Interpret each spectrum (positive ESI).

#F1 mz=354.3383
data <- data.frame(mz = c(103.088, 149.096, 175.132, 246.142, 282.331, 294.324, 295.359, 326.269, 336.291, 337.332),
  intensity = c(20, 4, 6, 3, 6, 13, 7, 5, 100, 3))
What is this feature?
Ion formula probably C22H44NO2+. A better scan would help confirm this. Much of the strong signal is not assigned to this ion. Retention 708 s.

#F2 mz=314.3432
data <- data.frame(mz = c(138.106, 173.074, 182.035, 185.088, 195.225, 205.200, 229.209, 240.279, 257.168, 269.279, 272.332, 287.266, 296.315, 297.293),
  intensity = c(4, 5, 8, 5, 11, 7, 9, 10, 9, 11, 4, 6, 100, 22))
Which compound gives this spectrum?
Ion formula probably C20H44NO+. A better scan would help confirm this. Much of the strong signal is not assigned to this ion. Retention 680 s.

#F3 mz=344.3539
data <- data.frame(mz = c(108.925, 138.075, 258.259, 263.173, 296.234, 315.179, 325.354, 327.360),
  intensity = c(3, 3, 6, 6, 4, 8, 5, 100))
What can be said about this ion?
The ion is C21H46NO2+. A better scan would help confirm this. Much of the strong signal is not assigned to this ion. Retention 677 s.

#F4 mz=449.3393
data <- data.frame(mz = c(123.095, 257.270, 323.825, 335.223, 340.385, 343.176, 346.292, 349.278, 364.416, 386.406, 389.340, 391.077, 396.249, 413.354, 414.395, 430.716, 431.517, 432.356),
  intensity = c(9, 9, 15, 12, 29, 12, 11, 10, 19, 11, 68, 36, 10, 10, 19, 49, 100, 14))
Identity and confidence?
Ion formula probably C26H45N2O4+. A better scan would help confirm this. Much of the strong signal is not assigned to this ion. Retention 712 s.

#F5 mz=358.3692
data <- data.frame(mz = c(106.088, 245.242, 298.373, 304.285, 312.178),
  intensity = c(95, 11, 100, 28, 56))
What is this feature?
The ion is C22H48NO2+. Retention 704 s.

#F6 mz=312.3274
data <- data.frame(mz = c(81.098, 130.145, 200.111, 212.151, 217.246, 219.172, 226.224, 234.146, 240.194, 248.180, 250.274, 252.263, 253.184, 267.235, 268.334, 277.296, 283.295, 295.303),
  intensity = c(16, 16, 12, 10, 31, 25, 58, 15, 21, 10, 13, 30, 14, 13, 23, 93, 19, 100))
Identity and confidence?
Ion formula probably C20H42NO+. A better scan would help confirm this. Much of the strong signal is not assigned to this ion. Retention 665 s.

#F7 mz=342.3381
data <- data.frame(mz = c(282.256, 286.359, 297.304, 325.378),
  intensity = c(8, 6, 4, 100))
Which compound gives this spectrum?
Ion formula probably C21H44NO2+. Much of the strong signal is not assigned to this ion. Retention 684 s.

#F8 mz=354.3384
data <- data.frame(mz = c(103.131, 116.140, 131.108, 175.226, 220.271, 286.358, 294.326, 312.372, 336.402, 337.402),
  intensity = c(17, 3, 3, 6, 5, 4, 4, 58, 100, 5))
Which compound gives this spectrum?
Ion formula probably C22H44NO2+. A better scan would help confirm this. Much of the strong signal is not assigned to this ion. Retention 677 s.

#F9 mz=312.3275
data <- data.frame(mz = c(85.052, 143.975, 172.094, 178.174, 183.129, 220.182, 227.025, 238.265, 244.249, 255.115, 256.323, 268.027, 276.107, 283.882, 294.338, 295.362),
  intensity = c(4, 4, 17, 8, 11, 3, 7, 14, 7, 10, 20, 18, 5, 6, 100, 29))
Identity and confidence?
Ion formula probably C20H42NO+. A better scan would help confirm this. Much of the strong signal is not assigned to this ion. Retention 692 s.

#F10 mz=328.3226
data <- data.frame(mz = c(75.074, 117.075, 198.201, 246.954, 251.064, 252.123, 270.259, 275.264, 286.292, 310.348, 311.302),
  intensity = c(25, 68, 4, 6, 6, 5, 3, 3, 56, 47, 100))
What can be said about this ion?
Ion formula probably C20H42NO2+. Much of the strong signal is not assigned to this ion. Retention 669 s.

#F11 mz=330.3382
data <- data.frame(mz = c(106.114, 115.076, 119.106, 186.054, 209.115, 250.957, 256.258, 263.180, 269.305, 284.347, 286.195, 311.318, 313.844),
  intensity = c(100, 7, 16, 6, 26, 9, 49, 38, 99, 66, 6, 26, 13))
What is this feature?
Ion formula probably C20H44NO2+. Much of the strong signal is not assigned to this ion. Retention 676 s.

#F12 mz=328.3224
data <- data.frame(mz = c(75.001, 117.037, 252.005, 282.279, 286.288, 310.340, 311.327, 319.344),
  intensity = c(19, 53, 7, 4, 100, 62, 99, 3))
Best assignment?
The ion is C20H42NO2+. Much of the strong signal is not assigned to this ion. Retention 659 s.

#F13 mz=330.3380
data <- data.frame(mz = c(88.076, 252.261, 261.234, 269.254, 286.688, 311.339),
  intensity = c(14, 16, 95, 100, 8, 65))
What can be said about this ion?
Ion formula probably C20H44NO2+. Much of the strong signal is not assigned to this ion. Retention 666 s.

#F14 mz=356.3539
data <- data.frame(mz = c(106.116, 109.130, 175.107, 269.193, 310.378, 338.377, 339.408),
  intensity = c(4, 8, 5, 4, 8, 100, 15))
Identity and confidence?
Ion formula probably C22H46NO2+. Much of the strong signal is not assigned to this ion. Retention 691 s.

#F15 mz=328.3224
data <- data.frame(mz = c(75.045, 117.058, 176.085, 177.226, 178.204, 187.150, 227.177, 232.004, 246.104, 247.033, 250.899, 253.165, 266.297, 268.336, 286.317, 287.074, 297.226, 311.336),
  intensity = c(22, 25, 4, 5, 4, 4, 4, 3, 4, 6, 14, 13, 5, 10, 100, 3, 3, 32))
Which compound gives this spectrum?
Ion formula probably C20H42NO2+. Much of the strong signal is not assigned to this ion. Retention 680 s.

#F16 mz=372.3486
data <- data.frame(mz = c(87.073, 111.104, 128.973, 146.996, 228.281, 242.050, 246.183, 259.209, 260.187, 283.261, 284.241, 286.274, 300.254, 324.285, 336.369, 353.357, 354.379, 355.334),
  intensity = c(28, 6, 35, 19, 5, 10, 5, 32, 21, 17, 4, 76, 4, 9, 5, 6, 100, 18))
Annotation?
Ion formula probably C22H46NO3+. Much of the strong signal is not assigned to this ion. Retention 699 s.

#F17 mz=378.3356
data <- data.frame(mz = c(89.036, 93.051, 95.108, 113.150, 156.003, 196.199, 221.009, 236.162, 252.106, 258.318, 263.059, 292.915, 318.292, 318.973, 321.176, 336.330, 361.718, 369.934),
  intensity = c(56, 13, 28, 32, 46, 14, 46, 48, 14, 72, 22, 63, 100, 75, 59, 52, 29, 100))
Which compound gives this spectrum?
Ion formula probably C22H45NNaO2+. This ion alone may not settle the call. Much of the strong signal is not assigned to this ion. Retention 695 s.

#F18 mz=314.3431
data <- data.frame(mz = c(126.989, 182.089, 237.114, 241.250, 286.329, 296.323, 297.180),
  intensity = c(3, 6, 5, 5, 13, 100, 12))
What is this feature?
Ion formula probably C20H44NO+. A better scan would help confirm this. Much of the strong signal is not assigned to this ion. Retention 699 s.

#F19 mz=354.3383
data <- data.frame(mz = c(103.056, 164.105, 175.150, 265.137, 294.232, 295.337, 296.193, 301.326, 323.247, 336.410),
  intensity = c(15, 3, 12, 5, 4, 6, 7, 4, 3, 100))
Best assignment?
Ion formula probably C22H44NO2+. A better scan would help confirm this. Much of the strong signal is not assigned to this ion. Retention 698 s.

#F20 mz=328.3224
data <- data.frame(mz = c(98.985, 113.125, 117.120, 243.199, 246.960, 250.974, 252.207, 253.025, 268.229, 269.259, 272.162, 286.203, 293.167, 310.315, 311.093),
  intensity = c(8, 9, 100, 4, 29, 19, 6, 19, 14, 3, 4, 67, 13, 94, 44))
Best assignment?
Ion formula probably C20H42NO2+. Much of the strong signal is not assigned to this ion. Retention 692 s.

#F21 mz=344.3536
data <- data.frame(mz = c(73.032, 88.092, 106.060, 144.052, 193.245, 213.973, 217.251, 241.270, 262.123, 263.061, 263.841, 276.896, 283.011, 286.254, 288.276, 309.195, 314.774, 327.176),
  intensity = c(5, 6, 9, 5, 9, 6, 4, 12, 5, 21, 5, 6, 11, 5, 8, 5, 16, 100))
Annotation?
Ion formula probably C21H46NO2+. Much of the strong signal is not assigned to this ion. Retention 666 s.

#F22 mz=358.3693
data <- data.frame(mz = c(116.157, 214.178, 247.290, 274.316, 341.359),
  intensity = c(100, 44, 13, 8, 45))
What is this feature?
The ion is C22H48NO2+. Retention 694 s.

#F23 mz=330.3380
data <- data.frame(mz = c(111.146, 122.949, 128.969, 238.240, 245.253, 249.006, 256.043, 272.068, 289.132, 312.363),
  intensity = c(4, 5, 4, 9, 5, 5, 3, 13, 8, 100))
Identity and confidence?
Ion formula probably C20H44NO2+. Much of the strong signal is not assigned to this ion. Retention 696 s.

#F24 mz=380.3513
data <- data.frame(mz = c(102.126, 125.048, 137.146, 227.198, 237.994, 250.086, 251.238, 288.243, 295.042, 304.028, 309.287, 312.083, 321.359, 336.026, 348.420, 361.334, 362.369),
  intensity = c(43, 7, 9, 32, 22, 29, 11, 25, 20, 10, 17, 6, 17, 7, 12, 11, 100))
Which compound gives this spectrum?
The ion is C22H47NNaO2+. This ion alone may not settle the call. Much of the strong signal is not assigned to this ion. Retention 704 s.

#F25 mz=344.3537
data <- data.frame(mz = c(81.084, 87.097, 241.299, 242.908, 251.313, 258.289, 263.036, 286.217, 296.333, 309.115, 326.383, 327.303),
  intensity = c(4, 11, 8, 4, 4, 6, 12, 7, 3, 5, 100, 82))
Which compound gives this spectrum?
Ion formula probably C21H46NO2+. A better scan would help confirm this. Much of the strong signal is not assigned to this ion. Retention 697 s.

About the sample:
Sample origin: Homo sapiens
Acquired on: LTQ Orbitrap Velos
Sample metadata: time: 48 h; material: cells; strain: HEK293T; treatment: viral protein orf9c plasmid
Title: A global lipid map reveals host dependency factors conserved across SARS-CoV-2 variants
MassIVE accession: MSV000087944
